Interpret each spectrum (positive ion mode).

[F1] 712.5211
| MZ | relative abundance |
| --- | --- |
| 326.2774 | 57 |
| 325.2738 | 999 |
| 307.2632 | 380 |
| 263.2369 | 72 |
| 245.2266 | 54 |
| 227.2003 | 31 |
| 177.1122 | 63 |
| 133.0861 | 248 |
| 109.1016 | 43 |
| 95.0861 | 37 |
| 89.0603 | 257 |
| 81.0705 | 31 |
Peaks explained: 325.2738 C20H37O3+, 307.2632 C20H35O2+, 263.2369 C18H31O+, 177.1122 C8H17O4+, 133.0861 C6H13O3+, 89.0603 C4H9O2+. Likely formula C36H70O12 ([M+NH4]+, ion C36H74NO12+). Estimated probability 0.77. RT = 3096 s

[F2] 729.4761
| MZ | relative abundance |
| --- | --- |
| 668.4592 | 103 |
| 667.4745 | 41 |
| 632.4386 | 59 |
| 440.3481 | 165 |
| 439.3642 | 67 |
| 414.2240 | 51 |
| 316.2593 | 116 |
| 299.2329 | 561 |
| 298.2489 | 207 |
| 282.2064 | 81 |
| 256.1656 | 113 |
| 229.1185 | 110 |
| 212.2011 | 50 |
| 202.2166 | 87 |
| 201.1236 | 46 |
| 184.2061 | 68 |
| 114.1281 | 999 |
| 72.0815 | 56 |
Small ions: 114.1281 C7H16N+, 72.0815 C4H10N+. RT = 3096 s

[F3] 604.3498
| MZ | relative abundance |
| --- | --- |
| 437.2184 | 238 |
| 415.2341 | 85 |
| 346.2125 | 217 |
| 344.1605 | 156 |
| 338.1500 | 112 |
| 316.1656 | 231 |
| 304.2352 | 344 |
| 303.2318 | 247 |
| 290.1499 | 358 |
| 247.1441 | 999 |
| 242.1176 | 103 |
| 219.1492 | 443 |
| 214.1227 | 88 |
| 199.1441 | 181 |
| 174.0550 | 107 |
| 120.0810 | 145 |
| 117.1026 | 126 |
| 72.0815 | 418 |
Fragments: 304.2352 C13H30N5O3+, 303.2318 C20H31O2+, 290.1499 C15H20N3O3+, 247.1441 C14H19N2O2+, 219.1492 C13H19N2O+, 72.0815 C4H10N+. Tentatively Nidulanin A, C=CC(C)(C)Nc1ccccc1C(=O)CC1NC(=O)C(C(C)C)NC(=O)C(C(C)C)NC(=O)C(Cc2ccccc2)NC1=O or a related isomer (C34H45N5O5, [M+H]+). Class: Carboxylic acids and derivatives. Estimated probability 0.51. RT = 3097 s.
Possible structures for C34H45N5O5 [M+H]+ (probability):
Nidulanin A, C=CC(C)(C)Nc1ccccc1C(=O)CC1NC(=O)C(C(C)C)NC(=O)C(C(C)C)NC(=O)C(Cc2ccccc2)NC1=O, p=0.39
C=CC(C)(C)Nc1ccccc1C(=O)CC1NC(=O)C(Cc2ccccc2)NC(=O)C(C(C)C)NC(=O)C(C(C)C)NC1=O, p=0.16
not listed, p=0.45

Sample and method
Organism or sample type: Aspergillus nidulans
MS platform: Q Exactive
Study design: Aspergillus nidulans wild type is compared with a strain in which the histone deacetylase RpdA is knocked down, to see how HDAC loss changes the secondary metabolome. Three biological replicates of each strain were extracted with organic solvent.
Preparation in this study: Organic solvent extracts of fungal cultures analysed by LC-MS/MS on a Q Exactive.
Genotype: rpdA knockdown
Extract: organic solvent extract
Strain: FGSC A4
Study: Effect of HDAC inhibition on metabolome of Aspergillus nidulans and discovery of many aspercryptins
